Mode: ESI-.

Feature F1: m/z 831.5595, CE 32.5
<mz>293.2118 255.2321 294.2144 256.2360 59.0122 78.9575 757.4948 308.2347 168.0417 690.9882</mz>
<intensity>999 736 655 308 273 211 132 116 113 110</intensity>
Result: Tentative composition C44H81NO11P-. The selected precursor is its M+1 isotope peak. It comes off at 2.9 min.

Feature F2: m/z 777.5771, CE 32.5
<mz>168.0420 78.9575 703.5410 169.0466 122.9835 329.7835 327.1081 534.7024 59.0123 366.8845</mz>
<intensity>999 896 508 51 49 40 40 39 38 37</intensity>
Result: Ion C41H82N2O9P-, likely [M+CH3COO]- of C39H79N2O7P; structure open. It comes off at 3.0 min.

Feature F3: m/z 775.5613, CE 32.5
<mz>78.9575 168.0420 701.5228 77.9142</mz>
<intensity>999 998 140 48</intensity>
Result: Composition C41H80N2O9P-; not identified further. Likely class: Sphingolipids. It comes off at 3.0 min.
Peak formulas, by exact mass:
701.5228 C38H74N2O7P-
168.0420 C4H11NO4P-

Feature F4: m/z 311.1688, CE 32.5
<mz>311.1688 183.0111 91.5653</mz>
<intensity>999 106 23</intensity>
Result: Ion C17H27O3S-, likely [M-H]- of C17H28O3S; structure open. Likely class: Benzene and substituted derivatives. A better scan would help confirm this. It comes off at 3.1 min.
Peak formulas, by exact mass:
311.1688 C17H27O3S- precursor
183.0111 C8H7O3S-
Candidates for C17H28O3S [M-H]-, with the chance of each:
4-undecan-3-ylbenzenesulfonic acid, CCCCCCCCC(CC)c1ccc(S(=O)(=O)O)cc1 0.12
4-undecan-6-ylbenzenesulfonic acid, CCCCCC(CCCCC)c1ccc(S(=O)(=O)O)cc1 0.10
C11-LAS, CCCCCCC(CCCC)c1ccc(S(=O)(=O)O)cc1 0.06
4-undecan-2-ylbenzenesulfonic acid, CCCCCCCCCC(C)c1ccc(S(=O)(=O)O)cc1 0.06
not listed 0.66

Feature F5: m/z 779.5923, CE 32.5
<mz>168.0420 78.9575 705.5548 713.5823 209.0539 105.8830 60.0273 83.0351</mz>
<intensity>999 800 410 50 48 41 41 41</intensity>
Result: Tentatively the lipid SM 34:0;O3 (C39H81N2O7P, [M+CH3COO]-). It comes off at 3.1 min.
Peak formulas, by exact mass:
713.5823 C37H82N2O8P-
705.5548 C38H78N2O7P-
168.0420 C4H11NO4P-

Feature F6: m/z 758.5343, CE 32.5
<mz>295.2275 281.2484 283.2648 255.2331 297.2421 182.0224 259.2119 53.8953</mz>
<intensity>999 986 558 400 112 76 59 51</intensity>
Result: Probably PE 36:2;O, C41H78NO9P, as [M-H]-. It comes off at 3.1 min.
Peak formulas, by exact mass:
297.2421 C18H33O3-
295.2275 C18H31O3-
283.2648 C18H35O2-
281.2484 C18H33O2-
255.2331 C16H31O2-
182.0224 C4H9NO5P-

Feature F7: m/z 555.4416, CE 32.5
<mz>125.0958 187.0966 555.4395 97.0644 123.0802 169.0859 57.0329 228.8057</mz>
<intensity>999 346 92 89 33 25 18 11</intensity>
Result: Ion C36H59O4-, likely [M-H]- of C36H60O4; structure open. It comes off at 3.2 min.

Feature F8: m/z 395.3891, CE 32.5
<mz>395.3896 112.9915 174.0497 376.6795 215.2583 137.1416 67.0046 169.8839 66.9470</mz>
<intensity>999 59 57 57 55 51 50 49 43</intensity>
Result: Tentative composition C26H51O2-. A better scan would help confirm this. It comes off at 3.3 min.

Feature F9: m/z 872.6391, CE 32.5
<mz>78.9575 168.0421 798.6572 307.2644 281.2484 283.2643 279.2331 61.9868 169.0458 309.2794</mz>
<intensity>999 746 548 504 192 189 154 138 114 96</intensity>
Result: Tentative composition C48H91NO10P-. The call may need more than this one scan. The spectrum may be mixed. It comes off at 3.4 min.

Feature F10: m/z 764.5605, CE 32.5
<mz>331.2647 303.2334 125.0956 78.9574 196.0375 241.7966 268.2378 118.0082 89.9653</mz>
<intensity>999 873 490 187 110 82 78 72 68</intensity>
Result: Ion C44H79NO7P-, likely [M-H]- of C44H80NO7P; structure open. Likely class: Glycerophospholipids. A better scan would help confirm this. It comes off at 3.4 min.
Peak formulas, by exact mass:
303.2334 C20H31O2-
196.0375 C5H11NO5P-

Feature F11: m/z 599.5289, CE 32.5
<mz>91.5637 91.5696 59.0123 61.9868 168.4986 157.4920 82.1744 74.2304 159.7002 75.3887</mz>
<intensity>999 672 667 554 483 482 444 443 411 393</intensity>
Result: Composition C36H72ClN2O2-; not identified further. This ion alone may not settle the call. Much of the strong signal is not assigned to this ion. It comes off at 3.4 min.

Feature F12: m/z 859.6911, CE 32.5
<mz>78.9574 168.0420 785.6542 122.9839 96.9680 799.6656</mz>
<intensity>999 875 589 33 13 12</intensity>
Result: Composition C48H96N2O8P-; not identified further. It comes off at 3.5 min.
Peak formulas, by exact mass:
785.6542 C45H90N2O6P-
168.0420 C4H11NO4P-

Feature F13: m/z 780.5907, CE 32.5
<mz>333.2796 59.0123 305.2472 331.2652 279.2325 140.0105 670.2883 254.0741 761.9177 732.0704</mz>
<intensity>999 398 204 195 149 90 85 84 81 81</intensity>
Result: Ion C45H83NO7P-, likely [M-H]- of C45H84NO7P; structure open. Likely class: Glycerophospholipids. A better scan would help confirm this. It comes off at 3.5 min.
Peak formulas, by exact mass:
333.2796 C22H37O2-
305.2472 C20H33O2-
279.2325 C18H31O2-

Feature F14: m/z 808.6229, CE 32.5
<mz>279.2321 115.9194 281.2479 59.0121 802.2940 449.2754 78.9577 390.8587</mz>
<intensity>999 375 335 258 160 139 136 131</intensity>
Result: Tentative composition C47H87NO7P-. It comes off at 3.5 min.
Peak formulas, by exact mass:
281.2479 C18H33O2-
279.2321 C18H31O2-

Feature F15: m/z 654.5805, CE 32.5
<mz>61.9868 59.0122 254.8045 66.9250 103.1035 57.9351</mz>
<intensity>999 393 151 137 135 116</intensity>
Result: Reads as inorganic or metal-containing ion. It comes off at 3.6 min.

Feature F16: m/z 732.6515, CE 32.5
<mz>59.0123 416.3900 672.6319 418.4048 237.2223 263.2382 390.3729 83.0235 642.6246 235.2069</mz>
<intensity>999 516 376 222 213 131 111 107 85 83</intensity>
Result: Tentative composition C46H86NO5-. It comes off at 3.6 min.

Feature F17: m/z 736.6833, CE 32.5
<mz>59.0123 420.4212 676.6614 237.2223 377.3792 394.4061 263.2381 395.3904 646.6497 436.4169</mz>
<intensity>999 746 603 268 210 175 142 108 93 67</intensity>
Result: Composition C46H90NO5-; not identified further. Likely class: Sphingolipids. It comes off at 3.7 min.
Peak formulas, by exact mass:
676.6614 C44H86NO3-
646.6497 C43H84NO2-
420.4212 C28H54NO-
377.3792 C26H49O-
263.2381 C18H31O-
237.2223 C16H29O-

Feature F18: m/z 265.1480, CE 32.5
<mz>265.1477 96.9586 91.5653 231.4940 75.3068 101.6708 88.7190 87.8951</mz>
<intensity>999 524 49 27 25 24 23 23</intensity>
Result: Tentative composition C12H25O4S-. A better scan would help confirm this. It comes off at 3.7 min.

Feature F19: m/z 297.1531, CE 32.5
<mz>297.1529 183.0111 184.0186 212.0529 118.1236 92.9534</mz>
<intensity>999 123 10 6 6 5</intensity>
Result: Reads as metal adduct ion. It comes off at 4.5 min.

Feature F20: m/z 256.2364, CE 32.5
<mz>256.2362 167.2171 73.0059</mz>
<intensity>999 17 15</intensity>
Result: Tentative composition C16H31O2-. The selected precursor is its M+1 isotope peak. It comes off at 4.8 min.

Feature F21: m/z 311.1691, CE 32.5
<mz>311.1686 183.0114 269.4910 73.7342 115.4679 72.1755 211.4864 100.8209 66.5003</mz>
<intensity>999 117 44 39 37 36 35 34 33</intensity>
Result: Composition C17H27O3S-; not identified further. A better scan would help confirm this. It comes off at 4.8 min.

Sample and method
Species: Homo sapiens
Acquired on: Thermo Q Exactive Orbitrap
Extract: methanol
Material: whole blood
Method: reversed-phase C18, negative mode
Clinical group: healthy control
Run details: sample source: Whole blood; disease state: Healthy control
Title: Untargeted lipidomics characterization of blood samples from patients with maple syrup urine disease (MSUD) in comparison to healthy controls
